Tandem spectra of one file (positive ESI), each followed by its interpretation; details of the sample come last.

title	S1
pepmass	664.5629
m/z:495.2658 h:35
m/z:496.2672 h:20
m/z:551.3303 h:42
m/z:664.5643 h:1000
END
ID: Composition C42H75NNaO3+; not identified further. Another ion of the same compound would help confirm this. Retention time: 11.7 min.

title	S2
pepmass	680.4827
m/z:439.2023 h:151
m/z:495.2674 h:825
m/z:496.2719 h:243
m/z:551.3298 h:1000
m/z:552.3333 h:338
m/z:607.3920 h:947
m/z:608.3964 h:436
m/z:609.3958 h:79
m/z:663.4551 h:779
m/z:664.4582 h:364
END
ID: Fragment formulas: 607.3920 C38H56O4P+, 439.2023 C26H32O4P+. Best ion formula, uncertain: C42H67NO4P+. Retention time: 11.8 min.

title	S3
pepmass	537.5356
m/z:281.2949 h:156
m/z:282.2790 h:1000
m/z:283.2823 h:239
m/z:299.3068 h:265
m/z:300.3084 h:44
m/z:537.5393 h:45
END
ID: Tentatively N-[2-(hexadecanoylamino)ethyl]hexadecanamide, CCCCCCCCCCCCCCCC(=O)NCCNC(=O)CCCCCCCCCCCCCCC or a related isomer (C34H68N2O2, [M+H]+). Likely class: Fatty Acyls. This scan alone may not settle the call. Retention time: 12.0 min.
Candidates for C34H68N2O2 [M+H]+, with the chance of each: 0.60 N-[2-(hexadecanoylamino)ethyl]hexadecanamide, CCCCCCCCCCCCCCCC(=O)NCCNC(=O)CCCCCCCCCCCCCCC; 0.40 none of these

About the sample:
Source given for the study: food metagenome
Acquired on: maXis
Preparation in this study: Ethanol extraction of food and beverage samples; C18 reversed-phase UHPLC; Bruker maXis Impact Q-TOF; positive polarity LC-MS/MS with ramped collision energies.
Study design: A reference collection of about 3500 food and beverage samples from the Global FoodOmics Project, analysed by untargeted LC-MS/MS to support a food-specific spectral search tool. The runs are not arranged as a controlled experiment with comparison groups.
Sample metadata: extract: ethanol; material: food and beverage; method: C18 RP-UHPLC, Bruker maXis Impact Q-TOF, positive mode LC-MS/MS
Title: Global Foodomics dataset 3500
MassIVE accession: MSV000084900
